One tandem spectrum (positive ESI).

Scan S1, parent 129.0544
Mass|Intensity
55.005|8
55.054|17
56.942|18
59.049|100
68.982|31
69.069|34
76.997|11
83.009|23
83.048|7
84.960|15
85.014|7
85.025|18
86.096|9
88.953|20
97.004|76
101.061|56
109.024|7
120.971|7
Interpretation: Precursor loses C2H2O3 to 55.054. No formula scored well. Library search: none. Retention time: 6.3 min.

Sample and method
Organism or sample type: Mus musculus
Acquired on: 6545 Q-TOF LC/MS
Health: ARDS
Latitude and longitude as deposited: 40.00 N, 83.02 W
Material: bronchoalveolar lavage fluid
Treatment: ARDS, sham treatment
Extract: chloroform-methanol-water (1:3:1)
Data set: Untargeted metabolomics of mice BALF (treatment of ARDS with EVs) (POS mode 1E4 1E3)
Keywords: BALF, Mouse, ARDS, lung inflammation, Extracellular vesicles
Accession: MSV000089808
